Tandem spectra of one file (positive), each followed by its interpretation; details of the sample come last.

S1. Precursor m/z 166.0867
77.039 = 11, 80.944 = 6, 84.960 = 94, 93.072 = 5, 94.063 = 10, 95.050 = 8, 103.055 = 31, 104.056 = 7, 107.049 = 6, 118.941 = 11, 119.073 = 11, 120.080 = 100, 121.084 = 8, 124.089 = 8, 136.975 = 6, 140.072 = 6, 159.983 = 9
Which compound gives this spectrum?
Neutral losses: CH2O2 to 120.080. Likely Phenylalanine, NC(Cc1ccccc1)C(=O)O (C9H11NO2, [M+H]+). A better scan would help confirm this. (p = 0.81). It comes off at 63 s.
Ranked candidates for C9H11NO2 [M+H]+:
Phenylalanine, NC(Cc1ccccc1)C(=O)O 0.81
something else 0.19

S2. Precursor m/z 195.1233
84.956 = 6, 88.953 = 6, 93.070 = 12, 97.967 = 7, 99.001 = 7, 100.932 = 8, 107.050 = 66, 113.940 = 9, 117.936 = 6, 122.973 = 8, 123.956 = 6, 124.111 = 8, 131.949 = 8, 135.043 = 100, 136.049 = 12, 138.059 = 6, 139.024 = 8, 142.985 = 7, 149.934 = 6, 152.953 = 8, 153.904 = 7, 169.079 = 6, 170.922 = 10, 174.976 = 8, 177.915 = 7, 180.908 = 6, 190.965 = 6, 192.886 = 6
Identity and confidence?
Fragments with one fitting formula: 124.111 C8H14N+. Formula: undetermined. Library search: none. It comes off at 83 s.

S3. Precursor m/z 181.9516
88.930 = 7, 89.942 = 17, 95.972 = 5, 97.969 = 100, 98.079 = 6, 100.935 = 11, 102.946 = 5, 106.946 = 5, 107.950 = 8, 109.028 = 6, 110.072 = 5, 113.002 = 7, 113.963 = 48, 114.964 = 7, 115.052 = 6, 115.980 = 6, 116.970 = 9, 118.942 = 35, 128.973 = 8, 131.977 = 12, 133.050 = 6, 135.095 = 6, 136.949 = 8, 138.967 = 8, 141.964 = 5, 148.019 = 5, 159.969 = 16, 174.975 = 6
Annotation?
Likely inorganic or metal-containing ion. (p = 0.80). It comes off at 86 s.

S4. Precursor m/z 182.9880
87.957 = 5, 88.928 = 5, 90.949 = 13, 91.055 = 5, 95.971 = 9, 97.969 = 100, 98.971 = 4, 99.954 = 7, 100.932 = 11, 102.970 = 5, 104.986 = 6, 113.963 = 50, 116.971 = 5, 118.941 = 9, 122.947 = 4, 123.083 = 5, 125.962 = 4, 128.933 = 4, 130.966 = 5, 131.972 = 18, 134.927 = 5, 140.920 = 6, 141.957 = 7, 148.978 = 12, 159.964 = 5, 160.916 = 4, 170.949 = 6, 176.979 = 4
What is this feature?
Likely inorganic or metal-containing ion. (p = 0.80). It comes off at 91 s.

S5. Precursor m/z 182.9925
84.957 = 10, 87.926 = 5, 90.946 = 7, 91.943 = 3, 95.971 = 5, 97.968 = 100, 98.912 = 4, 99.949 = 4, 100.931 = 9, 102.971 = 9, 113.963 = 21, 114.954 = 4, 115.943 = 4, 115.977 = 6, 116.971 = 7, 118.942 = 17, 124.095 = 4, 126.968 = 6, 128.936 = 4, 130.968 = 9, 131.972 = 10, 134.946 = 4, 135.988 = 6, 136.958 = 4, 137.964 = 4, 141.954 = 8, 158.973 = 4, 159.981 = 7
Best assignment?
Likely inorganic or metal-containing ion. (p = 0.65). It comes off at 100 s.

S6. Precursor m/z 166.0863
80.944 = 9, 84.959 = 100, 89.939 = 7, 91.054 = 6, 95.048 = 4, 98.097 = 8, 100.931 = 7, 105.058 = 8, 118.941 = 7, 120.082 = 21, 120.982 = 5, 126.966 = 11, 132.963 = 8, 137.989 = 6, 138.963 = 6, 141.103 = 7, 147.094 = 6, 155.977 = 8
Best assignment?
Neutral losses: CH2O2 to 120.082. Assigned ions: 120.082 C8H10N+, 91.054 C7H7+. Ion C9H12NO2+, likely [M+H]+ of C9H11NO2; structure open. Some main peaks are unassigned, so the spectrum may be mixed. It comes off at 110 s.

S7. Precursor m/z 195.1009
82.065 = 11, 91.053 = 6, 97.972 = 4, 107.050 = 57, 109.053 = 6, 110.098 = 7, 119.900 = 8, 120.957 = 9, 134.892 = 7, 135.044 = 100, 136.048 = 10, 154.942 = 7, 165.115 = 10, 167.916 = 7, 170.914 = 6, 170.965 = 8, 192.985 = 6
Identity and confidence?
Ion C11H15O3+, likely [M+H]+ of C11H14O3; structure open. A better scan would help confirm this. (p = 0.81). It comes off at 114 s.

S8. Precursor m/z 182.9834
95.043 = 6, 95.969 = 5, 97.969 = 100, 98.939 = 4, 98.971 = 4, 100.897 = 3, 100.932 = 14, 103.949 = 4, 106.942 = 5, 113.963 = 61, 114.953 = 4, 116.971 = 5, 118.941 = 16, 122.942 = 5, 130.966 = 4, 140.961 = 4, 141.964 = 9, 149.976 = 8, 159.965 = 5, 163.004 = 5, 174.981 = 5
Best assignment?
Likely inorganic or metal-containing ion. (p = 0.80). It comes off at 120 s.

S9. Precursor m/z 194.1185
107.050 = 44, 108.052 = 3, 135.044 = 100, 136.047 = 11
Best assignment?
Neutral losses: C3H9N to 135.044. The ion is C11H16NO2+. A better scan would help confirm this. (p = 0.96). It comes off at 133 s.
Ranked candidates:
(4-carboxyphenyl)methyl-trimethylazanium, C[N+](C)(C)Cc1ccc(C(=O)O)cc1 as [M]+ 0.13
2-phenyl-2-(trimethylazaniumyl)acetate, C[N+](C)(C)C(C(=O)[O-])c1ccccc1 as [M+H]+ 0.03
C[N+](C)(C)CC(=O)c1ccc(O)cc1 as [M]+ (in silico) 0.03
something else 0.81

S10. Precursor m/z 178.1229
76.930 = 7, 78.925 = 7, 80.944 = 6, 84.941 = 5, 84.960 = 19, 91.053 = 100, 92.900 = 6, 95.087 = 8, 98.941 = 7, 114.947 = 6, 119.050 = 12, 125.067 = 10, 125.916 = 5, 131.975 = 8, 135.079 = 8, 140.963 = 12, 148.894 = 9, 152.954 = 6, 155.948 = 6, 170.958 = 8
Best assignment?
Neutral losses: C3H9N to 119.050. Tentative composition C11H16NO+. (p = 0.90). It comes off at 136 s.

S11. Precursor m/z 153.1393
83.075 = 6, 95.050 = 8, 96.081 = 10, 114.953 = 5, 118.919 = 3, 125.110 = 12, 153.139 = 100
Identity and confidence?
Tentative composition C9H17N2+. It comes off at 137 s.

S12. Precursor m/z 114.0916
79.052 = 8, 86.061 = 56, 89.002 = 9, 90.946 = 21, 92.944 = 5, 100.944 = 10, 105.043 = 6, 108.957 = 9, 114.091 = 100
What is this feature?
Neutral losses: C2H4 to 86.061. The ion is C6H12NO+. It comes off at 138 s.

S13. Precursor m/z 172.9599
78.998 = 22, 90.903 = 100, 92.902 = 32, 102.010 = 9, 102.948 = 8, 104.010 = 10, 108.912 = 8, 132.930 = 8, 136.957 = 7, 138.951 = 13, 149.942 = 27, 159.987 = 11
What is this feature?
Likely inorganic or metal-containing ion. (p = 0.65). It comes off at 147 s.

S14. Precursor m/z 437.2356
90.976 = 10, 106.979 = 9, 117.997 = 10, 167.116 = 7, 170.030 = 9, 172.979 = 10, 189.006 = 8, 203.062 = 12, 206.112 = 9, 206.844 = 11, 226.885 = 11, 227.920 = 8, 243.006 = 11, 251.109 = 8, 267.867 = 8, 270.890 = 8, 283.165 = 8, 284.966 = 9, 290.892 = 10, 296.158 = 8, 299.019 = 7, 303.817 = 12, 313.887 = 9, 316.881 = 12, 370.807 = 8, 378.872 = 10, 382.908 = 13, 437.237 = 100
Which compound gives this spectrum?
Tentative composition C19H34N4NaO6+. This ion alone may not settle the call. It comes off at 152 s.

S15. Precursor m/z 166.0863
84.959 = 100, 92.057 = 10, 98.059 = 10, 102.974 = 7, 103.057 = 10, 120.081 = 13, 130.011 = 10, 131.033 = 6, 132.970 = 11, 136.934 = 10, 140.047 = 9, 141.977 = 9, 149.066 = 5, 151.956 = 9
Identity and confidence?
Neutral losses: CH2O2 to 120.081. The ion is C9H12NO2+. A better scan would help confirm this. Some main peaks are unassigned, so the spectrum may be mixed. It comes off at 154 s.

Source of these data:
MS platform: maXis
Run type: blank
Method: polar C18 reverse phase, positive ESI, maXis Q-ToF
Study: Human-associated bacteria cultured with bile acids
